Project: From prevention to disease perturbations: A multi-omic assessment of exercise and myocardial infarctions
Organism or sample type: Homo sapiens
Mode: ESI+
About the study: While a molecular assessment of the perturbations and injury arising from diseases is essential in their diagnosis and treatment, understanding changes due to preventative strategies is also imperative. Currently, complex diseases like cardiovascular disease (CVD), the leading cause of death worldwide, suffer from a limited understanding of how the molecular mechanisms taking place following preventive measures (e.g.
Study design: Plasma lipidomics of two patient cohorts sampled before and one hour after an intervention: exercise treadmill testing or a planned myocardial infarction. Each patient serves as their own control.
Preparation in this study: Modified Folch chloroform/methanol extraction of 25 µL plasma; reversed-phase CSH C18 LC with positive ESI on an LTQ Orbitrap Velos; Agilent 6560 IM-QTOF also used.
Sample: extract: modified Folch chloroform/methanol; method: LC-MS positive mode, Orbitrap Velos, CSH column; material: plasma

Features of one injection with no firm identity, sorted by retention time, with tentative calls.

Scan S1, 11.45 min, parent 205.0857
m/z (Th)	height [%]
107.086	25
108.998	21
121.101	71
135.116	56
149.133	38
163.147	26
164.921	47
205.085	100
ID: Composition C12H13O3+; not identified further. This scan alone may not settle the call.

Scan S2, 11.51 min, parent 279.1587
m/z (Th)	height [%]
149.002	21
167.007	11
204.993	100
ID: Tentative composition C16H23O4+. This scan alone may not settle the call. Much of the strong signal is not assigned to this ion.

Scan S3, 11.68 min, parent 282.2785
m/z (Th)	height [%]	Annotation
95.085	4	C7H11+
97.101	6	C7H13+
100.075	2	C5H10NO+
109.101	3	C8H13+
111.117	5	C8H15+
114.091	5	C6H12NO+
121.101	3	C9H13+
128.107	4	C7H14NO+
135.117	5	C10H15+
142.123	4	C8H16NO+
149.133	5	C11H17+
156.138	3	C9H18NO+
163.148	4
170.154	3	C10H20NO+
177.164	3
184.170	2	C11H22NO+ loss of C7H14
198.185	2	C12H24NO+ loss of C6H12
212.201	2	C13H26NO+ loss of C5H10
226.217	2	C14H28NO+ loss of C4H8
247.242	24	C18H31+ loss of H2O + NH3
265.253	25	C18H33O+ loss of NH3
282.279	100	precursor
ID: Tentatively the lipid FA 18:1 amide (C18H35NO, [M+H]+).

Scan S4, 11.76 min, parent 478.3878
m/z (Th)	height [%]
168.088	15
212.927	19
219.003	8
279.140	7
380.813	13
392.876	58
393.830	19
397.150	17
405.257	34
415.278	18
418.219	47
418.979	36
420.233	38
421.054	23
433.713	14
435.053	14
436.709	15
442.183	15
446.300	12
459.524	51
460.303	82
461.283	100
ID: Tentative composition C29H52NO4+. Much of the strong signal is not assigned to this ion.

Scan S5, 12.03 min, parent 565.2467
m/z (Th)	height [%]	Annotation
104.107	4
159.080	8	C11H11O+
175.015	3
193.041	6
213.164	7	C16H21+
215.143	28	C15H19O+
223.052	67	C11H12O3P+
241.063	7	C11H14O4P+
243.174	6	C17H23O+
271.206	35	C19H27O+
279.114	58	C15H20O3P+
297.125	9	C15H22O4P+
335.177	16	C19H28O3P+
377.091	9	C15H23O7P2+
397.060	11	C17H19O7P2+
453.123	60	C21H27O7P2+
509.185	100	C25H35O7P2+ loss of C4H8
565.248	29	precursor
ID: Tentative composition C29H43O7P2+.

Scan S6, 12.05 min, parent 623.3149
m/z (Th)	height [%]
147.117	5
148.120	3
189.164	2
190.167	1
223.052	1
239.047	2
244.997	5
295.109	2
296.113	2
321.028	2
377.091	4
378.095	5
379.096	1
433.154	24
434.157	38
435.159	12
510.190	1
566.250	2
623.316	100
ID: Tentative composition C33H51O7P2+. What was isolated is the M+2 isotope of that ion.

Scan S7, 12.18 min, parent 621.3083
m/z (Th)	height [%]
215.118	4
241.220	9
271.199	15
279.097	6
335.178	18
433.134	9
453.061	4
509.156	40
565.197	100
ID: Composition C33H51O7P2+; not identified further. This scan alone may not settle the call. Much of the strong signal is not assigned to this ion.

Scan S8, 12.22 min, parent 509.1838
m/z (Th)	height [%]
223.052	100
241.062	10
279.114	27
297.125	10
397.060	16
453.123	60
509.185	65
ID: Reads as metal adduct ion.

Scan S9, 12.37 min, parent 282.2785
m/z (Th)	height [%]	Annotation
95.085	7	C7H11+
97.101	12	C7H13+
100.075	6	C5H10NO+
109.101	7	C8H13+
111.080	5	C7H11O+
111.117	9	C8H15+
114.091	10	C6H12NO+
121.101	7	C9H13+
123.117	5	C9H15+
125.096	5	C8H13O+
128.107	8	C7H14NO+
135.117	11	C10H15+
139.112	5	C9H15O+
142.123	6	C8H16NO+
149.132	10	C11H17+
156.138	5	C9H18NO+
163.148	7
170.154	4	C10H20NO+
177.164	5
247.242	36	C18H31+ loss of H2O + NH3
265.252	33	C18H33O+ loss of NH3
282.279	100	precursor
ID: Tentatively the lipid FA 18:1 amide (C18H35NO, [M+H]+).

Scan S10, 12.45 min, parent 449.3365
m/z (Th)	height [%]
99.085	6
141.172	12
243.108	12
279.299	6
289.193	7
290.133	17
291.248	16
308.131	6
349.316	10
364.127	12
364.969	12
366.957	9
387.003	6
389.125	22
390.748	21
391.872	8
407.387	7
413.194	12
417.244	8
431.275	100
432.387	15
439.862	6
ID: Tentative composition C26H45N2O4+. This scan alone may not settle the call. Much of the strong signal is not assigned to this ion.

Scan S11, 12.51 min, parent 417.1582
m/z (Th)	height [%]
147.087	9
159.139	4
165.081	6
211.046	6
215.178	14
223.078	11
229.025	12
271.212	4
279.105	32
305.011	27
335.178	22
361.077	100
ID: Tentative composition C19H31O6P2+. This scan alone may not settle the call. Much of the strong signal is not assigned to this ion.

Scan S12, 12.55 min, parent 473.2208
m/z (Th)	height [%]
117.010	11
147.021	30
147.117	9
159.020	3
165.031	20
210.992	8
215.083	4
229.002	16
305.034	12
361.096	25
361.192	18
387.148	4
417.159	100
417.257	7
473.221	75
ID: Mass differences fit C4H8 to 417.159. Low-mass fragments fit 147.117 C11H15+. Candidate ion formulas, none certain: C23H39O6P2+, score 0.27. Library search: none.

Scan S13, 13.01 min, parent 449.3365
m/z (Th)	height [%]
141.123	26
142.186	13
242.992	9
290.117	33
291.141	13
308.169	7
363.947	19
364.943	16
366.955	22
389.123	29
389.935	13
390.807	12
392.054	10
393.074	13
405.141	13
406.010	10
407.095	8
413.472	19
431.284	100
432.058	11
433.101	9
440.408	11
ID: Composition C26H45N2O4+; not identified further. This scan alone may not settle the call. Much of the strong signal is not assigned to this ion.

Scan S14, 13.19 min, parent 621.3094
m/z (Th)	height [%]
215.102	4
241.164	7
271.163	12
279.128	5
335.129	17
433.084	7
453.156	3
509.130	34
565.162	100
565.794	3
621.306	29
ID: Composition C33H51O7P2+; not identified further. This scan alone may not settle the call. Much of the strong signal is not assigned to this ion.

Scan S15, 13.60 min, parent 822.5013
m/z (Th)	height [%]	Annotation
325.130	7	C20H18N2NaO+
368.146	26
382.132	10
386.156	16	C19H25NNaO6+
548.291	3
586.353	100	C37H48NO5+
588.345	5
604.362	50
765.524	5
766.487	37	C46H67N2NaO6+•
ID: Likely formula C48H69N3O7 ([M+Na]+, ion C48H69N3NaO7+). This scan alone may not settle the call.
Structure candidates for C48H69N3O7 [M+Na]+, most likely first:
  CC(C)(C)c1cc(Cn2c(=O)n(Cc3cc(C(C)(C)C)c(O)c(C(C)(C)C)c3)c(=O)n(Cc3cc(C(C)(C)C)c(O)c(C(C)(C)CO)c3)c2=O)cc(C(C)(C)C)c1O (in silico), p=0.05
  CC(C)(C)c1cc(Cn2c(=O)n(Cc3cc(C(C)(C)C)c(O)c(C(C)(C)C)c3)c(=O)n(C(O)c3cc(C(C)(C)C)c(O)c(C(C)(C)C)c3)c2=O)cc(C(C)(C)C)c1O (in silico), p=0.03
  CC(C)(C)c1cc(Cn2c(=O)n(Cc3cc(C(C)(C)C)c(O)c(C(C)(C)C)c3)c(=O)n(Cc3cc(C(C)(C)C)c(O)c(C(C)(C)C)c3O)c2=O)cc(C(C)(C)C)c1O (in silico), p=0.03
  other, p=0.89

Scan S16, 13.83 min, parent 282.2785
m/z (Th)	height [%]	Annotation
95.085	7	C7H11+
97.101	11	C7H13+
100.075	5	C5H10NO+
109.101	7	C8H13+
111.080	4	C7H11O+
111.117	9	C8H15+
114.091	9	C6H12NO+
121.101	6	C9H13+
123.117	4	C9H15+
125.096	4	C8H13O+
128.107	8	C7H14NO+
135.117	10	C10H15+
139.112	4	C9H15O+
142.123	6	C8H16NO+
149.133	10	C11H17+
156.138	5	C9H18NO+
163.148	7
170.154	4	C10H20NO+
177.164	5
247.242	35	C18H31+ loss of H2O + NH3
265.253	32	C18H33O+ loss of NH3
282.279	100	precursor
ID: Tentatively the lipid FA 18:1 amide (C18H35NO, [M+H]+).

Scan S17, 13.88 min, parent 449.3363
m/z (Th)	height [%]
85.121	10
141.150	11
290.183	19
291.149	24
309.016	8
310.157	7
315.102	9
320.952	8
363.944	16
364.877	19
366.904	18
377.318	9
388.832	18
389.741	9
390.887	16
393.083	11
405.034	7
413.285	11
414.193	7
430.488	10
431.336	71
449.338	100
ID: Tentative composition C26H45N2O4+. This scan alone may not settle the call. Much of the strong signal is not assigned to this ion.

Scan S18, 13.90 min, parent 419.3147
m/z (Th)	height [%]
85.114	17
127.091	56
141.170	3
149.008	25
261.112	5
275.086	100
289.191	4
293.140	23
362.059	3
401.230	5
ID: Composition C26H43O4+; not identified further. This scan alone may not settle the call. Much of the strong signal is not assigned to this ion.

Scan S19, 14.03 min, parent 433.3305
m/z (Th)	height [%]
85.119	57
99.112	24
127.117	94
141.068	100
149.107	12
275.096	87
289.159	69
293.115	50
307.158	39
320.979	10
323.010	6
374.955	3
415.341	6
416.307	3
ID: Tentative composition C27H45O4+. This scan alone may not settle the call. Much of the strong signal is not assigned to this ion.

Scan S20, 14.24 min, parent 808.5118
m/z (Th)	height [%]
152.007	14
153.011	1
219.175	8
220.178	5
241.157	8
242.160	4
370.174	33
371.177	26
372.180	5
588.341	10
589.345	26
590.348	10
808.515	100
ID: Tentative composition C48H69N3NaO6+. What was isolated is the M+2 isotope of that ion.

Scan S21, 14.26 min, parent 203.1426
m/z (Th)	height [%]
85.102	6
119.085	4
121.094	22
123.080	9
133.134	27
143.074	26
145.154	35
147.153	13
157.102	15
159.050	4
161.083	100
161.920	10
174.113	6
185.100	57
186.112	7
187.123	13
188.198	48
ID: Tentative composition C14H19O+. The call may need more than this one scan. Much of the strong signal is not assigned to this ion.

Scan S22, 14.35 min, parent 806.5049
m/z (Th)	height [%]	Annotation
152.007	7	C3H3N3NaO3+
219.174	5	C15H23O+
241.156	5	C15H22NaO+
370.173	25	C18H25N3NaO4+
588.340	18
806.508	100	precursor
ID: Tentatively CC(C)Cc1cc(Cn2c(=O)n(Cc3cc(CC(C)C)c(O)c(C(C)(C)C)c3)c(=O)n(Cc3cc(CC(C)C)c(O)c(C(C)(C)C)c3)c2=O)cc(C(C)(C)C)c1O or a related isomer (C48H69N3O6, [M+Na]+).
Structure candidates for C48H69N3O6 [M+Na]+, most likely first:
  Irganox 3114, CC(C)(C)c1cc(Cn2c(=O)n(Cc3cc(C(C)(C)C)c(O)c(C(C)(C)C)c3)c(=O)n(Cc3cc(C(C)(C)C)c(O)c(C(C)(C)C)c3)c2=O)cc(C(C)(C)C)c1O, p=0.30
  CC(C)Cc1cc(Cn2c(=O)n(Cc3cc(CC(C)C)c(O)c(C(C)(C)C)c3)c(=O)n(Cc3cc(CC(C)C)c(O)c(C(C)(C)C)c3)c2=O)cc(C(C)(C)C)c1O, p=0.03
  other, p=0.67
